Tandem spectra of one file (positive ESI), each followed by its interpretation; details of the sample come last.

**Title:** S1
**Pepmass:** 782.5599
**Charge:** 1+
184.0047 ... 44
509.5994 ... 5
599.5782 ... 13
641.6008 ... 11
658.6941 ... 3
723.4897 ... 100 C39H73NaO8P+ loss of C3H9N
724.4916 ... 15
764.6525 ... 5
ID: Likely the lipid PC 34:1 (C42H82NO8P, [M+Na]+). (p = 0.74). Retention time: 5122 s.

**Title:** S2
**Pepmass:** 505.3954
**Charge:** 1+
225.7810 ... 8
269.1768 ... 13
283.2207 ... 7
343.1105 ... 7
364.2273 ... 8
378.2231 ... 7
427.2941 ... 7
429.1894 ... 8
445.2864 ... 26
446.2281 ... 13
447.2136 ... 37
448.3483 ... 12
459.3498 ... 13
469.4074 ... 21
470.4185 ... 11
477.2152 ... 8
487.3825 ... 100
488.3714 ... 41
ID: Best ion formula, uncertain: C30H53N2O4+. Retention time: 5126 s.

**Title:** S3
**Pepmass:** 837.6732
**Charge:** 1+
146.9806 ... 14 C2H5NaO4P+
184.0719 ... 10
654.6105 ... 100 C42H81NNaO2+
778.6026 ... 38 C44H86NNaO6P+ loss of C3H9N
ID: Likely the lipid SM 42:1;O2 (C47H95N2O6P, [M+Na]+). (p = 0.82). Retention time: 5132 s.

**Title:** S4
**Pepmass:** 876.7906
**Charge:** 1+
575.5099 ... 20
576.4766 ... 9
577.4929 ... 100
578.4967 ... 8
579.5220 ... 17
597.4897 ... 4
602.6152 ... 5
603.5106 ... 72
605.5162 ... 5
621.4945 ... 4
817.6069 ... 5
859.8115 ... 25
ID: Best ion formula, uncertain: C55H106NO6+. Much of the strong signal is not assigned to this ion. Retention time: 5140 s.

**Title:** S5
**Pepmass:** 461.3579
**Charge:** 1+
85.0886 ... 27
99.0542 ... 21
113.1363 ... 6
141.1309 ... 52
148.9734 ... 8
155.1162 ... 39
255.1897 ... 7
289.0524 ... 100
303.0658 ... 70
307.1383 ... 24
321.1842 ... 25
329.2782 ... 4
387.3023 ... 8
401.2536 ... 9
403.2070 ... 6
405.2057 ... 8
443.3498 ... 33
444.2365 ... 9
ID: Best ion formula, uncertain: C29H49O4+. Much of the strong signal is not assigned to this ion. Retention time: 5146 s.

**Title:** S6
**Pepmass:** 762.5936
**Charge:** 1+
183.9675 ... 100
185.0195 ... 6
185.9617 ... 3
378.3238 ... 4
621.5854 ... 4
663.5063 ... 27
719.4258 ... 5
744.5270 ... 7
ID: Best ion formula, uncertain: C42H85NO8P+. Much of the strong signal is not assigned to this ion. Retention time: 5157 s.

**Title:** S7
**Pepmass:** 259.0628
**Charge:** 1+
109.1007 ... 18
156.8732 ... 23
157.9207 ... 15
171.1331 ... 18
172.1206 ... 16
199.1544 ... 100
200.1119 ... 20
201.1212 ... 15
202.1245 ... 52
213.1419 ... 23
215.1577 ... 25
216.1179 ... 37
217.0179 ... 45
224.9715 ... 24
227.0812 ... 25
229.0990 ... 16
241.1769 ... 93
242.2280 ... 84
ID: Neutral losses: C3H6 to 217.0179. Low-mass fragments fit 109.1007 C8H13+. No formula scored well. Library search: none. Retention time: 5164 s.

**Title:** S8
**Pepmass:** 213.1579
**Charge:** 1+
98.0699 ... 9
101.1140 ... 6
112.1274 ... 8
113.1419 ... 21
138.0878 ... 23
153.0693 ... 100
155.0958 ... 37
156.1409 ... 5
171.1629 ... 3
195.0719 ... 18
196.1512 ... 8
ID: Likely formula C11H20N2O2 ([M+H]+, ion C11H21N2O2+). Much of the strong signal is not assigned to this ion. Retention time: 5168 s.

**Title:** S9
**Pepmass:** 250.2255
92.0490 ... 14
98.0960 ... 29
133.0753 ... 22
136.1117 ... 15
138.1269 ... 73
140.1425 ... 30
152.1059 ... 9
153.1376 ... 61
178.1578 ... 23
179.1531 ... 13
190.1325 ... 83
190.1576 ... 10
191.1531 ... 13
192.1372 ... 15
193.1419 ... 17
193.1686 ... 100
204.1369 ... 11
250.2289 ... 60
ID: Neutral losses: C3H9N to 191.1531. Low-mass fragments fit 153.1376 C9H17N2+, 140.1425 C9H18N+, 138.1269 C9H16N+, 136.1117 C9H14N+, 98.0960 C6H12N+, 92.0490 C6H6N+. No formula scored well. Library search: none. Retention time: 5172 s.

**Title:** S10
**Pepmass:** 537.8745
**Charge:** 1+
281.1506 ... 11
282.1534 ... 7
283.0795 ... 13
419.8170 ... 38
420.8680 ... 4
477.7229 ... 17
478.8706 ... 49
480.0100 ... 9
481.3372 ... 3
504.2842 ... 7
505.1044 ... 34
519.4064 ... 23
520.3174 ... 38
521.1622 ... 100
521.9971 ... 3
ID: Likely inorganic or metal-containing ion. A better scan would help confirm this. (p = 0.78). Retention time: 5185 s.

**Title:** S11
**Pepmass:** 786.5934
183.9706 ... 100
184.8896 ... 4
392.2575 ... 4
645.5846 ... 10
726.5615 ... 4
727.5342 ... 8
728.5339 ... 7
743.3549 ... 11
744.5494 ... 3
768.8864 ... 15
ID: Best ion formula, uncertain: C44H85NO8P+. Much of the strong signal is not assigned to this ion. Retention time: 5197 s.

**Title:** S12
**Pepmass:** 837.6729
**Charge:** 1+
146.9807 ... 13 C2H5NaO4P+
184.0721 ... 10
654.6112 ... 100 C42H81NNaO2+
778.6033 ... 39 C44H86NNaO6P+ loss of C3H9N
ID: Likely the lipid SM 42:1;O2 (C47H95N2O6P, [M+Na]+). (p = 0.82). Retention time: 5197 s.

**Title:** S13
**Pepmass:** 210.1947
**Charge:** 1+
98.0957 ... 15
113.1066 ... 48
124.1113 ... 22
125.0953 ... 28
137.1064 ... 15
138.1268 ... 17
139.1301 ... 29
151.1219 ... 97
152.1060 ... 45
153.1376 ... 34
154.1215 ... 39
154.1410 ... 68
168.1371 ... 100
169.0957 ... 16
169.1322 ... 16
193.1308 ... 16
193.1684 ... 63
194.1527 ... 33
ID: Ion formula C12H24N3+; adduct and structure open. A better scan would help confirm this. Much of the strong signal is not assigned to this ion. Retention time: 5202 s.

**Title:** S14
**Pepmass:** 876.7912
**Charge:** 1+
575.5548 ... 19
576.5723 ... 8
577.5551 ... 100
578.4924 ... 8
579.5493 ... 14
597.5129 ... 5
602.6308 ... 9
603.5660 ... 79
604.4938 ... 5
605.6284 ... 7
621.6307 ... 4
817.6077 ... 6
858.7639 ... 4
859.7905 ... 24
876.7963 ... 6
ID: Ion formula C55H106NO6+; adduct and structure open. A better scan would help confirm this. Retention time: 5207 s.

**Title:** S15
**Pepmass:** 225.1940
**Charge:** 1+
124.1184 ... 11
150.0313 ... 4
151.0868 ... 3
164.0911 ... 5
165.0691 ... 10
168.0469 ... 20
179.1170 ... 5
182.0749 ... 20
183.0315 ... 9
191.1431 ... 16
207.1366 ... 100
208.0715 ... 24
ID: Best ion formula, uncertain: C13H25N2O+. Much of the strong signal is not assigned to this ion. Retention time: 5217 s.

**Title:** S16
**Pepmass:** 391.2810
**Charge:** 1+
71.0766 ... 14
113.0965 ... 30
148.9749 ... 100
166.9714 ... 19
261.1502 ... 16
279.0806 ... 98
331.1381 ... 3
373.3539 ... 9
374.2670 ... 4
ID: Best ion formula, uncertain: C24H39O4+. Much of the strong signal is not assigned to this ion. Retention time: 5230 s.

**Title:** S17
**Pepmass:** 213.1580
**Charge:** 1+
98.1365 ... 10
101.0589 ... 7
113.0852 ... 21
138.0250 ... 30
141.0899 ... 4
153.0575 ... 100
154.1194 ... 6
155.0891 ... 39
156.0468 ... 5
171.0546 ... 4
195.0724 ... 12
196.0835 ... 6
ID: Ion formula C11H21N2O2+; adduct and structure open. A better scan would help confirm this. Much of the strong signal is not assigned to this ion. Retention time: 5233 s.

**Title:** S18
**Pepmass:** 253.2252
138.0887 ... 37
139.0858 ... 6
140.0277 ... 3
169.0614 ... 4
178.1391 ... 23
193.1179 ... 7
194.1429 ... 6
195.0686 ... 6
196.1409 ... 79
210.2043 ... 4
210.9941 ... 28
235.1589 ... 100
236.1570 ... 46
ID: Ion formula C15H29N2O+; adduct and structure open. A better scan would help confirm this. Much of the strong signal is not assigned to this ion. Retention time: 5249 s.

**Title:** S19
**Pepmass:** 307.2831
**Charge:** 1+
98.0958 ... 40 C6H12N+
112.1113 ... 4
138.1268 ... 100 C9H16N+
139.1219 ... 4 C8H15N2+
153.1375 ... 34 C9H17N2+
155.1530 ... 3
178.1577 ... 79 C12H20N+
179.1529 ... 6 C11H19N2+
193.1684 ... 13 C12H21N2+
195.1841 ... 5 C12H23N2+
210.1948 ... 4
218.1886 ... 5 C15H24N+ loss of C3H11N3
235.2150 ... 12 C15H27N2+ loss of C3H8N2
250.2259 ... 47 C15H28N3+ loss of C3H7N
290.2571 ... 9 C18H32N3+ loss of NH3
ID: [M+H]+ of C18H34N4; a weak lead is CCC1CC(=NN=C2CC(C)(C)NC(C)(C)C2)CC(C)(C)N1 or something close to it. (p = 0.51). Retention time: 5249 s.
Chance of each structure for C18H34N4 [M+H]+: 0.22 CC1(C)CC(=NN=C2CC(C)(C)NC(C)(C)C2)CC(C)(C)N1 | 0.09 CCC1CC(=NN=C2CC(C)(C)NC(C)(C)C2)CC(C)(C)N1 | 0.69 other

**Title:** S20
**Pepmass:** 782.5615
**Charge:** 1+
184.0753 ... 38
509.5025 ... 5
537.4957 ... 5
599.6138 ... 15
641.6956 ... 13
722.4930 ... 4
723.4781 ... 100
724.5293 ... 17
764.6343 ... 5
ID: Best ion formula, uncertain: C44H81NO8P+. Retention time: 5255 s.

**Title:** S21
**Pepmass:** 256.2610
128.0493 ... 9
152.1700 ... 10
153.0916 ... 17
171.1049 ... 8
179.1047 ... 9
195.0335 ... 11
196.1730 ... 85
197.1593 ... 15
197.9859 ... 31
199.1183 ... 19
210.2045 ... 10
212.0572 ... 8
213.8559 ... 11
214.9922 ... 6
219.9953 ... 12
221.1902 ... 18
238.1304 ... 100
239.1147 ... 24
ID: Best ion formula, uncertain: C16H34NO+. Much of the strong signal is not assigned to this ion. Retention time: 5270 s.

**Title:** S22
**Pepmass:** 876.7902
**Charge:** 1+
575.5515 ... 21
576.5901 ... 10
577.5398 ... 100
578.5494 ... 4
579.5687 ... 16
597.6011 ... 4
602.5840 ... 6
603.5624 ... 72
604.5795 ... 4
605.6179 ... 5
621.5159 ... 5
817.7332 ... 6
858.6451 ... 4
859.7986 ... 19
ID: Ion formula C55H106NO6+; adduct and structure open. A better scan would help confirm this. Retention time: 5277 s.

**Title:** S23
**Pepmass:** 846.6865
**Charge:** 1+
183.9912 ... 100 C7H5O4P+•
185.0720 ... 14
548.5255 ... 5
549.5513 ... 3
550.5193 ... 6
573.5409 ... 4
574.5161 ... 10
575.5490 ... 4 C35H76O3P+
576.6320 ... 8
601.4517 ... 3
602.5175 ... 6
787.6342 ... 3
829.5695 ... 7
830.7568 ... 12
ID: Best ion formula, uncertain: C48H97NO8P+. (p = 0.54). Retention time: 5279 s.

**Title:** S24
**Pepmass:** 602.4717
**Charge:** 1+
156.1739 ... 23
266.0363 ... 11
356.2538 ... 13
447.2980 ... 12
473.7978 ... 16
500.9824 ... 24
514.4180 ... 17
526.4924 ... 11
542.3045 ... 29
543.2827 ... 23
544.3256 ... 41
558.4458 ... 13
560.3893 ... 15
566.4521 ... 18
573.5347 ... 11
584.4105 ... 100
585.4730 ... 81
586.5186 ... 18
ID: Best ion formula, uncertain: C37H64NO5+. Retention time: 5296 s.

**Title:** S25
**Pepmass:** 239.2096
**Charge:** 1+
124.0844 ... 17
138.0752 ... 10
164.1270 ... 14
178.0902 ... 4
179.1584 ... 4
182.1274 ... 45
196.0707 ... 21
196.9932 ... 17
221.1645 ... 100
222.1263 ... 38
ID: Ion formula C14H27N2O+; adduct and structure open. A better scan would help confirm this. Much of the strong signal is not assigned to this ion. Retention time: 5298 s.

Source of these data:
Organism or sample type: Mus musculus
Sample metadata: material: lung; method: LC-MS/MS lipidomics, HSS T3 column, Velos Orbitrap, positive mode; strain: C57BL/6J
Title: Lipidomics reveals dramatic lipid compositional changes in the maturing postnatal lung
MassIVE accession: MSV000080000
